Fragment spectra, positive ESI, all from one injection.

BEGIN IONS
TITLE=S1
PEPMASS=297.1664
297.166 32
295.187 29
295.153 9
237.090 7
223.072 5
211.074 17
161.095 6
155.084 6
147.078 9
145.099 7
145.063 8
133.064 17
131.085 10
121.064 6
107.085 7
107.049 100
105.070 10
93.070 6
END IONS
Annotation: Low-mass fragments fit 155.084 C12H11+, 131.085 C10H11+, 107.085 C8H11+, 105.070 C8H9+. Formula: undetermined. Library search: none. Observed at 228 s.

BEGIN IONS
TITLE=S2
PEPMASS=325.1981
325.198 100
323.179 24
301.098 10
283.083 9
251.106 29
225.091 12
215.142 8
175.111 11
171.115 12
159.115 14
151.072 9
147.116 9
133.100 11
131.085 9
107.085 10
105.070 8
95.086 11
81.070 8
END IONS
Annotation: Low-mass fragments fit 159.115 C12H15+, 147.116 C11H15+, 131.085 C10H11+, 107.085 C8H11+, 95.086 C7H11+. Formula: undetermined. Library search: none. Observed at 214 s.

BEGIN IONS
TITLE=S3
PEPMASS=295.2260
277.215 57 C18H29O2+ (H2O lost)
165.127 50 C11H17O+
163.112 42
151.111 100 C10H15O+
147.116 44 C11H15+
145.100 59
133.101 63
131.084 43 C10H11+
121.100 35
119.084 59 C9H11+
109.101 41 C8H13+
107.085 74 C8H11+
105.069 57 C8H9+
95.085 68 C7H11+
93.069 76 C7H9+
91.054 59 C7H7+
81.069 59 C6H9+
79.055 42 C6H7+
END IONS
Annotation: A weak lead: FA 18:3;O, C18H30O3, [M+H]+. Estimated probability 0.53. Observed at 267 s.

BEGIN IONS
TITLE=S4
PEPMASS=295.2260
277.215 71 C18H29O2+ (H2O lost)
161.131 42 C12H17+
151.110 98 C10H15O+
147.116 78 C11H15+
145.102 51
137.094 61 C9H13O+
133.101 56
121.100 70
119.085 61 C9H11+
109.100 66 C8H13+
107.085 100 C8H11+
105.070 65 C8H9+
97.101 50 C7H13+
95.085 75 C7H11+
93.070 89 C7H9+
91.054 68 C7H7+
81.070 82 C6H9+
79.054 57 C6H7+
END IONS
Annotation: A weak lead: FA 18:3;O, C18H30O3, [M+H]+. Estimated probability 0.52. Observed at 269 s.

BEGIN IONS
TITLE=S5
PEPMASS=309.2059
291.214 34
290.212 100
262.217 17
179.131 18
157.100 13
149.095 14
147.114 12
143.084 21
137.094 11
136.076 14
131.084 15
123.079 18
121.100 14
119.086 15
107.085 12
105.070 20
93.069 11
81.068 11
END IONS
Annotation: Low-mass fragments fit 149.095 C10H13O+, 131.084 C10H11+, 123.079 C8H11O+, 107.085 C8H11+, 105.070 C8H9+, 93.069 C7H9+. Formula: undetermined. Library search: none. Observed at 240 s.

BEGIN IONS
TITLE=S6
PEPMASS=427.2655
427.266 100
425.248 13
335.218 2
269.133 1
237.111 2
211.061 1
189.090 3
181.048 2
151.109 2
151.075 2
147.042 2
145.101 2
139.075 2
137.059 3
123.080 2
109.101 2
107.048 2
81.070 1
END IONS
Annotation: Low-mass fragments fit 151.075 C9H11O2+, 139.075 C8H11O2+, 137.059 C8H9O2+, 123.080 C8H11O+, 109.101 C8H13+, 107.048 C7H7O+. Formula: undetermined. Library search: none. Observed at 256 s.

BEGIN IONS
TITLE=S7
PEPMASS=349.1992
349.198 100 C20H29O5+ (precursor)
347.184 63
333.173 58
315.195 35
287.199 48 C19H27O2+ (CH2O3 lost)
277.215 40 C18H29O2+ (C2O3 lost)
257.189 64 C18H25O+ (C2H4O4 lost)
229.074 43
211.063 37
175.111 39 C12H15O+
171.116 69 C13H15+
159.115 42 C12H15+
155.106 83 C9H15O2+
133.100 44
119.085 33 C9H11+
109.101 71 C8H13+
107.086 39 C8H11+
93.069 37 C7H9+
END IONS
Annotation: Ion formula probably C20H29O5+. A better scan would help confirm this. Estimated probability 0.76. Observed at 266 s.

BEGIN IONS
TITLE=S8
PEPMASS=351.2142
351.213 100 C20H31O5+ (precursor)
349.198 20
333.204 7 C20H29O4+ (H2O lost)
287.198 5
285.184 8 C19H25O2+ (CH6O3 lost)
243.173 6 C17H23O+
225.163 5 C17H21+
171.115 6 C13H15+
169.099 6
163.074 12 C10H11O2+
161.096 5
149.096 6
147.081 6
145.100 8
135.080 6 C9H11O+
133.100 5
107.084 5 C8H11+
105.069 6 C8H9+
END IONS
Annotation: Ion formula probably C20H31O5+. Estimated probability 0.55. Observed at 239 s.
Structure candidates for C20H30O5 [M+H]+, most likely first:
  CC1C2=CC(=O)OC2(O)CC2C1C(O)CC1C(C)(CO)CCCC21C: 0.44
  something else: 0.56

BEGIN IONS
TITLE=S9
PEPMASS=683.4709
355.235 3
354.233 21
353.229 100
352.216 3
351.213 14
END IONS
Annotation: Ion formula probably C36H68NaO10+. Estimated probability 0.52. Observed at 269 s.

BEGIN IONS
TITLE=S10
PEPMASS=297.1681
253.194 18
237.091 31
234.158 15
233.152 100 C15H21O2+ (CH2O2 + H2O lost)
215.143 43
211.146 16
211.073 19
197.130 55
173.132 43
171.115 26 C13H15+
169.101 29 C13H13+
155.084 33 C12H11+
145.100 69
133.100 23
131.085 16 C10H11+
121.101 54
107.049 17 C7H7O+
105.068 24 C8H9+
END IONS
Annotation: C16H25O5+; most likely C16H24O5 as [M+H]+. No structure assigned. Estimated probability 0.79. Observed at 232 s.

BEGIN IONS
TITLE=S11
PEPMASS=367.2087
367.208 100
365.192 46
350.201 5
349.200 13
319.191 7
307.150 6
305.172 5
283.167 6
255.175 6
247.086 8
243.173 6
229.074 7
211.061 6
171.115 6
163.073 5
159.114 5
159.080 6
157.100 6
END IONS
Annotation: Low-mass fragments fit 157.100 C12H13+. Formula: undetermined. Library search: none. Observed at 213 s.

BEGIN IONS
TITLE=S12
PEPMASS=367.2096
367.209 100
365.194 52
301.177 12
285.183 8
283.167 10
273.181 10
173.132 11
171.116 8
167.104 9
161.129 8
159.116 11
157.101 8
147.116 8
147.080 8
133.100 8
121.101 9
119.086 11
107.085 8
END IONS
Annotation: Ion formula probably C20H31O6+. Observed at 253 s.

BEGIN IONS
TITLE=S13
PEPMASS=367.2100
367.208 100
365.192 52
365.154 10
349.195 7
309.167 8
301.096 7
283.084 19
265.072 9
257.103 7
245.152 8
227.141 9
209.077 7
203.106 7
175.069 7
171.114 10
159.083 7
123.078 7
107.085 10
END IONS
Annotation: Ion formula probably C20H31O6+. Observed at 205 s.

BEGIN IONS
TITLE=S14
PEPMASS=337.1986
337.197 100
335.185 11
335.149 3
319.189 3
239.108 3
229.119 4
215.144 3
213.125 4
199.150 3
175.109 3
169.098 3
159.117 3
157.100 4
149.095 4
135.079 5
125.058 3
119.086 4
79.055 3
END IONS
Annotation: Low-mass fragments fit 149.095 C10H13O+, 135.079 C9H11O+. Formula: undetermined. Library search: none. Observed at 214 s.

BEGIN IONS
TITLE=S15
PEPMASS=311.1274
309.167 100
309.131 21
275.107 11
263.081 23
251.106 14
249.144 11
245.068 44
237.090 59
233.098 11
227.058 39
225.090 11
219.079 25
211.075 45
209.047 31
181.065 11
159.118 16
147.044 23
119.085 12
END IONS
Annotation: Ion formula probably C19H19O4+. A better scan would help confirm this. Observed at 200 s.

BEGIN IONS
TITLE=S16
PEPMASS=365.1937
365.193 100 C20H29O6+ (precursor)
363.215 16
363.177 23
349.199 8
285.184 9 C19H25O2+ (CH4O4 lost)
267.173 8 C19H23O+ (CH6O5 lost)
257.189 11 C18H25O+
243.173 9 C17H23O+
233.118 8
213.126 8 C15H17O+
197.131 9 C15H17+
181.047 10
161.097 9
159.117 10 C12H15+
137.095 11 C9H13O+
121.101 9
109.101 9 C8H13+
107.086 9 C8H11+
END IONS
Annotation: Ion formula probably C20H29O6+. Estimated probability 0.55. Observed at 243 s.

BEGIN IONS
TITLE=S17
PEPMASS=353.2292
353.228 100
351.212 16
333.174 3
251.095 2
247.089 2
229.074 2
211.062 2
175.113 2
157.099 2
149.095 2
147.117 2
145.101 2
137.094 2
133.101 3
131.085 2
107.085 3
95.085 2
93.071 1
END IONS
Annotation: Low-mass fragments fit 149.095 C10H13O+, 107.085 C8H11+, 95.085 C7H11+. Formula: undetermined. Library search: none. Observed at 269 s.

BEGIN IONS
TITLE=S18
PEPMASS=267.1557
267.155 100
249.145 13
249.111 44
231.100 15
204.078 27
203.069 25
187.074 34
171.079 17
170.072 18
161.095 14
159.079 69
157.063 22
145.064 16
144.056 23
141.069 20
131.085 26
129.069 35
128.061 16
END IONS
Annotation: Mass differences fit H2O to 249.145. Formula: undetermined. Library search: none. Observed at 189 s.

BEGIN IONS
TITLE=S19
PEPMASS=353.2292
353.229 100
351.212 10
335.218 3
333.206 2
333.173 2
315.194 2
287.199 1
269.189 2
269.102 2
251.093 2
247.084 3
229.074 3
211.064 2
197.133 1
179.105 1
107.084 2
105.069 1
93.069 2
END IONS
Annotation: Mass differences fit H2O to 335.218. Low-mass fragments fit 107.084 C8H11+, 105.069 C8H9+, 93.069 C7H9+. Formula: undetermined. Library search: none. Observed at 267 s.

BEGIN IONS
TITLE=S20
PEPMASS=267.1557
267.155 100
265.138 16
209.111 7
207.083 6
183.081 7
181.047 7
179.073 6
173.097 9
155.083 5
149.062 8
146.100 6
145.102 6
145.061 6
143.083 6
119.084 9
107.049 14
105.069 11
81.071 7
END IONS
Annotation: Ion formula probably C13H24NaO4+. Observed at 174 s.

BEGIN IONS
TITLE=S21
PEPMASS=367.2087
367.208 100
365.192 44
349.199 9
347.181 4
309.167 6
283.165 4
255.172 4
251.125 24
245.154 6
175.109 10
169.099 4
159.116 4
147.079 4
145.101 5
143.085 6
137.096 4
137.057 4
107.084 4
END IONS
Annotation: Candidate ion formulas, none certain: C20H31O6+ (score 0.54, explains 61%). If C20H31O6+: main product ions: 349.199 C20H29O5+, 309.167 C17H25O5+, 255.172 C18H23O+, 251.125 C14H19O4+, 159.116 C12H15+, 147.079 C10H11O+, 143.085 C11H11+, 137.096 C9H13O+, 107.084 C8H11+. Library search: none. Observed at 217 s.

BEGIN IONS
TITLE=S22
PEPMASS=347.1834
347.182 100 C20H27O5+ (precursor)
303.195 28 C19H27O3+ (CO2 lost)
301.179 23
243.173 22 C17H23O+
185.131 22 C14H17+
175.111 25 C12H15O+
163.075 23 C10H11O2+
161.060 22
159.115 23
147.079 33 C10H11O+
145.100 23
133.101 26
133.066 20
121.100 35
119.084 29 C9H11+
109.101 27 C8H13+
107.085 37 C8H11+
105.070 25 C8H9+
END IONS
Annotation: Composition C20H27O5+; not identified further. A better scan would help confirm this. Estimated probability 0.95. Observed at 261 s.

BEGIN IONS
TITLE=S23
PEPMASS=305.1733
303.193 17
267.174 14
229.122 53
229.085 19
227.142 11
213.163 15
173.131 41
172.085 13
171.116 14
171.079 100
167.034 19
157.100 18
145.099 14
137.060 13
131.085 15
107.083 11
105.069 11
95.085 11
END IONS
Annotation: Mass differences fit C5H8O4 to 173.131. Low-mass fragments fit 173.131 C13H17+, 171.116 C13H15+, 157.100 C12H13+, 131.085 C10H11+, 105.069 C8H9+, 95.085 C7H11+. Formula: undetermined. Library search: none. Observed at 256 s.

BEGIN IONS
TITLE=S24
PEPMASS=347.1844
347.183 100 C20H27O5+ (precursor)
345.202 29
333.203 27
331.189 37
283.169 40
261.148 34 C16H21O3+ (C4H6O2 lost)
257.189 44 C18H25O+ (C2H2O4 lost)
255.173 58 C18H23O+ (C2H4O4 lost)
215.143 38
201.090 55 C13H13O2+
187.113 30
171.116 50 C13H15+
171.080 28 C12H11O+
147.115 31 C11H15+
145.100 41
135.081 31 C9H11O+
131.085 40 C10H11+
107.085 39 C8H11+
END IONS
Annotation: C20H27O5+; most likely C20H26O5 as [M+H]+. No structure assigned. Estimated probability 0.73. Observed at 244 s.

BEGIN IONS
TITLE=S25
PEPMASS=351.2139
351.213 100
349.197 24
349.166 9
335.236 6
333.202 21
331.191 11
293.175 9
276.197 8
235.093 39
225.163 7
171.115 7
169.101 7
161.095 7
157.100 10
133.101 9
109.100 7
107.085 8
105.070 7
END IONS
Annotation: Mass differences fit H2O to 333.202. Low-mass fragments fit 171.115 C13H15+, 157.100 C12H13+, 109.100 C8H13+, 107.085 C8H11+, 105.070 C8H9+. Formula: undetermined. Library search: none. Observed at 219 s.

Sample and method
Sample origin: Mus musculus
Instrument: maXis
Preparation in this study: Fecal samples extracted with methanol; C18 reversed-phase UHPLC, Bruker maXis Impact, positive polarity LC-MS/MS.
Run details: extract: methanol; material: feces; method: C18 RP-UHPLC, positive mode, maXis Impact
Dataset: SEED Mouse Fecal
Accession: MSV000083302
